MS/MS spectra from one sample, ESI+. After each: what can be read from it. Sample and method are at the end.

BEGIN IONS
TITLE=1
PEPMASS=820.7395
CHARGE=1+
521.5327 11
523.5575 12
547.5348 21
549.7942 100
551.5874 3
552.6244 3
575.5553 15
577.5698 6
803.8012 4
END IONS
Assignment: Ion formula probably C51H98NO6+. A better scan would help confirm this. Much of the strong signal is not assigned to this ion. tR 1645 s.

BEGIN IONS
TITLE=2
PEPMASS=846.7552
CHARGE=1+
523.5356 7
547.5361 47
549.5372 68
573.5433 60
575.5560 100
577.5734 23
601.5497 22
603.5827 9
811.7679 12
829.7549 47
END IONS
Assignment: Composition C53H100NO6+; not identified further. A better scan would help confirm this. tR 1648 s.

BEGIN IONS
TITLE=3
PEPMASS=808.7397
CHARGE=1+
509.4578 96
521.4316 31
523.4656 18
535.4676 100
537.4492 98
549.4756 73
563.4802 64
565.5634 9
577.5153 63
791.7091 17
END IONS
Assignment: Composition C50H98NO6+; not identified further. tR 1648 s.

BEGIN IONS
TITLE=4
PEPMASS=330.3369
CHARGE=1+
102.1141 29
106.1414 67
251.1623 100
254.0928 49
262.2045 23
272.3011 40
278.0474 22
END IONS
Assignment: Ion formula probably C20H44NO2+. Much of the strong signal is not assigned to this ion. tR 1650 s.

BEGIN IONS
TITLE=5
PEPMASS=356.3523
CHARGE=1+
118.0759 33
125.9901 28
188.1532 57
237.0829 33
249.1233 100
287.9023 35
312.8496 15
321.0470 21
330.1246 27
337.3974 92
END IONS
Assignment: Ion formula probably C22H46NO2+. Much of the strong signal is not assigned to this ion. tR 1652 s.

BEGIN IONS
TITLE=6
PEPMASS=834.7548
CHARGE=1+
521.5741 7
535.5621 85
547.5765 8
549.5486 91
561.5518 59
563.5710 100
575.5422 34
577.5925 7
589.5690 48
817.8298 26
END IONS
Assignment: Ion formula probably C52H100NO6+. A better scan would help confirm this. tR 1653 s.

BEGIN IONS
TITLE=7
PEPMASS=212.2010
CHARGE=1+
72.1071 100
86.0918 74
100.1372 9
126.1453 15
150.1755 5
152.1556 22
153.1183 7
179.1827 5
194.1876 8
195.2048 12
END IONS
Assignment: Ion formula probably C13H26NO+. Much of the strong signal is not assigned to this ion. tR 1653 s.

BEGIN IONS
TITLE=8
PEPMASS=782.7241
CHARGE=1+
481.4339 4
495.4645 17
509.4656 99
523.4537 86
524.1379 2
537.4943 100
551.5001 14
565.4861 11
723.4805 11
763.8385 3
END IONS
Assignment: Composition C48H96NO6+; not identified further. A better scan would help confirm this. tR 1655 s.

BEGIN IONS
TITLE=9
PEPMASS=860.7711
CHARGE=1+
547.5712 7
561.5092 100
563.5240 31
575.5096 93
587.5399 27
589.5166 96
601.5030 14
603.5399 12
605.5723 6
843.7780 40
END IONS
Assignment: Ion C54H102NO6+, likely [M+NH4]+ of C54H98O6; structure open. tR 1656 s.

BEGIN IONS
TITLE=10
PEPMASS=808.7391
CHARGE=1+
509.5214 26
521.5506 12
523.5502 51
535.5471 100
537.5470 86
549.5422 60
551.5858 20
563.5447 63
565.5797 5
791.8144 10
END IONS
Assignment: Composition C50H98NO6+; not identified further. A better scan would help confirm this. tR 1657 s.

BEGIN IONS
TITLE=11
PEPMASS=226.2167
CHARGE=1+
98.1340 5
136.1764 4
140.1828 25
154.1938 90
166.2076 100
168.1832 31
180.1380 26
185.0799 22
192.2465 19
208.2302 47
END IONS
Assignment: Ion formula probably C14H28NO+. A better scan would help confirm this. Much of the strong signal is not assigned to this ion. tR 1658 s.

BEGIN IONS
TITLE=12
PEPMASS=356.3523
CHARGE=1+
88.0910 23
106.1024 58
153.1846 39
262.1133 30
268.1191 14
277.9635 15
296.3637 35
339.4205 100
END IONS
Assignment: Ion formula probably C22H46NO2+. Much of the strong signal is not assigned to this ion. tR 1662 s.

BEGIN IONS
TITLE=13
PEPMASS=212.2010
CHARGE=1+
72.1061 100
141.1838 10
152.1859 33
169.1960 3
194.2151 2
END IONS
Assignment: Ion formula probably C13H26NO+. Much of the strong signal is not assigned to this ion. tR 1663 s.

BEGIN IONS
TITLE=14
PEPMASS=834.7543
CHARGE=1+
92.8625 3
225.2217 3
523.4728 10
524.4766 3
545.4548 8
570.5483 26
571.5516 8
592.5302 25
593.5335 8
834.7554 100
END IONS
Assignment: Ion formula probably C52H100NO6+. Class: Glycerolipids. A better scan would help confirm this. Estimated probability 0.77. tR 1664 s.
Peak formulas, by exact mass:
834.7554 precursor
592.5302 C37H70NO4+
570.5483 C35H72NO4+
523.4728 C33H63O4+
225.2217 C15H29O+

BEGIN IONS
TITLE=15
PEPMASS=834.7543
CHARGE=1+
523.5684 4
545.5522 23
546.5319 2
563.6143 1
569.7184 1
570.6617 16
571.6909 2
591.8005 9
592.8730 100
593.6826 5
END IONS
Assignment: Ion formula probably C52H100NO6+. A better scan would help confirm this. Much of the strong signal is not assigned to this ion. tR 1664 s.

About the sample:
Organism: Homo sapiens
Mass spectrometer: LTQ Orbitrap Velos
Preparation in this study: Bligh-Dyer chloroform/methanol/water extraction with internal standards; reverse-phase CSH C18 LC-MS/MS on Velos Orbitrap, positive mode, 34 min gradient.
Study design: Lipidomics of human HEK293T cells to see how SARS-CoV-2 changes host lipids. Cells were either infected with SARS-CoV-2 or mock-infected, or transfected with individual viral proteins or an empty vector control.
Sample: material: cells; time: 48 h; treatment: viral protein NSP8 plasmid; strain: HEK293T
Study: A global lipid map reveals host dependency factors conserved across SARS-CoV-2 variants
